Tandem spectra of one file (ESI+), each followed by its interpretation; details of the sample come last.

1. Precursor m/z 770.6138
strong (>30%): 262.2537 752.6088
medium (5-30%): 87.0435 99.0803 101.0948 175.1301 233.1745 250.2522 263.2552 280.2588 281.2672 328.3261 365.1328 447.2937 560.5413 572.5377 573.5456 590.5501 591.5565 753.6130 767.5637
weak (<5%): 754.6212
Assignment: Composition C44H84NO9+; not identified further. A better scan would help confirm this. It comes off at 9.7 min.

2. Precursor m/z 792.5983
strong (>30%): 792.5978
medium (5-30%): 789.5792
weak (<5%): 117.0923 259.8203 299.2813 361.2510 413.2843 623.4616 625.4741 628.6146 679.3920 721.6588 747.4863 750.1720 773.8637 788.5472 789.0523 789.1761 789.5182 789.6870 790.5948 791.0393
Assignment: Ion formula probably C44H83NNaO9+. This ion alone may not settle the call. It comes off at 9.7 min.

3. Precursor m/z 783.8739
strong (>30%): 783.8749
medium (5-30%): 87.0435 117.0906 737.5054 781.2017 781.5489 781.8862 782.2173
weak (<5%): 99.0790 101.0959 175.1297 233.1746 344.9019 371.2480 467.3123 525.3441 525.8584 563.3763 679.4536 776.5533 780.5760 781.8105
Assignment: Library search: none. Formula: undetermined. By mass alone: 117.0906 C6H13O2+, 101.0959 C6H13O+, 87.0435 C4H7O2+. It comes off at 9.8 min.

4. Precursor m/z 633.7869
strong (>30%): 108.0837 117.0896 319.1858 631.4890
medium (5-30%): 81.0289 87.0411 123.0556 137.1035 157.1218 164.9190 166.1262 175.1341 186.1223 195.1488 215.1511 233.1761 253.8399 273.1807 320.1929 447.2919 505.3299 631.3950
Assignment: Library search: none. Formula: undetermined. By mass alone: 157.1218 C9H17O2+. It comes off at 9.8 min.

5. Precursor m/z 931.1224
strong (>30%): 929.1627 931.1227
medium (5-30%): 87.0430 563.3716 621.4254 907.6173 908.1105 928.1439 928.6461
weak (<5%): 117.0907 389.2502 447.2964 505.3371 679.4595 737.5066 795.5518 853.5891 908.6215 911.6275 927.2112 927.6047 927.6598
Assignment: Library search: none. Formula: undetermined. By mass alone: 117.0907 C6H13O2+. It comes off at 9.7 min.

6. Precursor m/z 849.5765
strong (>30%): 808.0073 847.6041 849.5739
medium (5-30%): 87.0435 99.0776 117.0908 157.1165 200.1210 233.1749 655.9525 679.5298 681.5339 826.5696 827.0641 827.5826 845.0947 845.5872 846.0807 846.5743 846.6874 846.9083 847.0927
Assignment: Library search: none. Formula: undetermined. By mass alone: 117.0908 C6H13O2+, 87.0435 C4H7O2+. It comes off at 9.8 min.

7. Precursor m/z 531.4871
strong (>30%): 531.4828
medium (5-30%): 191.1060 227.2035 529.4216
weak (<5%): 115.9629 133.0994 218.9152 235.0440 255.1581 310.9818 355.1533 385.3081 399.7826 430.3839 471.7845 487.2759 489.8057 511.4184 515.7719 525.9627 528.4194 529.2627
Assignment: Ion formula probably C32H64N2NaO2+. This ion alone may not settle the call. It comes off at 9.7 min.

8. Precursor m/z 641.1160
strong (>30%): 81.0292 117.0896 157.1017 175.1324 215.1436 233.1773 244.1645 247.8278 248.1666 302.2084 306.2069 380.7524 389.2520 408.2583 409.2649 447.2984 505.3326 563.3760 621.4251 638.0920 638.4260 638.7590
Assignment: Ion formula probably C30H25O16+. A better scan would help confirm this. Some main peaks are unassigned, so the spectrum may be mixed. It comes off at 9.8 min.

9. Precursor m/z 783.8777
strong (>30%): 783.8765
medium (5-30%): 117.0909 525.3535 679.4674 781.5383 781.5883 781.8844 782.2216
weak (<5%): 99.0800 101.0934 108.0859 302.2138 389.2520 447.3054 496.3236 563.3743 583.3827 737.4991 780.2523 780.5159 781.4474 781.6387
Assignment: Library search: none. Formula: undetermined. By mass alone: 117.0909 C6H13O2+, 99.0800 C6H11O+. It comes off at 9.8 min.

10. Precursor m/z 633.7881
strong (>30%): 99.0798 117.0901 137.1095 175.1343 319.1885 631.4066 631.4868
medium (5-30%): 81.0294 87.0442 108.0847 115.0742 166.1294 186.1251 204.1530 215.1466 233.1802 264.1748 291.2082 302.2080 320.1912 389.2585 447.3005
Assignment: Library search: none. Formula: undetermined. By mass alone: 99.0798 C6H11O+, 87.0442 C4H7O2+. It comes off at 9.8 min.

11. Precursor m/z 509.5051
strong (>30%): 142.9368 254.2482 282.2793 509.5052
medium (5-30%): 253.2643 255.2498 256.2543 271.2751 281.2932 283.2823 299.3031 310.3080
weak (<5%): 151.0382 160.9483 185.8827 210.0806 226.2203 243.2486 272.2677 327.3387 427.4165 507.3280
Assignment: Composition C32H65N2O2+; not identified further. It comes off at 9.7 min.

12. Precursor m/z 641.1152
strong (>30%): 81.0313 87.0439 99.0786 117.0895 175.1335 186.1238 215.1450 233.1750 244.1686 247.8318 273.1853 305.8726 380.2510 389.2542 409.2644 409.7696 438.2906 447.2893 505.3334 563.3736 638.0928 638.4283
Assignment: Ion formula probably C30H25O16+. A better scan would help confirm this. Some main peaks are unassigned, so the spectrum may be mixed. It comes off at 9.8 min.

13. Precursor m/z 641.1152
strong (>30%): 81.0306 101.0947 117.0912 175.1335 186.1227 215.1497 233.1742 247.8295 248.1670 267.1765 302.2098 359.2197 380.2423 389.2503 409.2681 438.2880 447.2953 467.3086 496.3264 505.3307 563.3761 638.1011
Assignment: Ion formula probably C30H25O16+. A better scan would help confirm this. Some main peaks are unassigned, so the spectrum may be mixed. It comes off at 9.8 min.

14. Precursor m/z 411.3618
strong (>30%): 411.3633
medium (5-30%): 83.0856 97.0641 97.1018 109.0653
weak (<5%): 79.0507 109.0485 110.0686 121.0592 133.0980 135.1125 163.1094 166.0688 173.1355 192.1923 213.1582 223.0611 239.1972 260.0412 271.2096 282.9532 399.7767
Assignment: Ion formula probably C29H47O+. It comes off at 9.7 min.

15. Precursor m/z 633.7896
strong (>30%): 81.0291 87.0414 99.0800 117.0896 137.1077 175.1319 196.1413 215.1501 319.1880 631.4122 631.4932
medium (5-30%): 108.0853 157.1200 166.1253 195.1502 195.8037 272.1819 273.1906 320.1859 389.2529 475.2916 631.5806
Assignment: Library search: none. Formula: undetermined. By mass alone: 99.0800 C6H11O+. It comes off at 9.8 min.

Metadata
Species: Homo sapiens
Instrument: maXis
Preparation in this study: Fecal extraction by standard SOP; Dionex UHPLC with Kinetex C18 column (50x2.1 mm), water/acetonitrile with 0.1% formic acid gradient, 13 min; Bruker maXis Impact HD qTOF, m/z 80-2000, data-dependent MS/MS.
Material: feces
Title: Danone fermentation study
Accession: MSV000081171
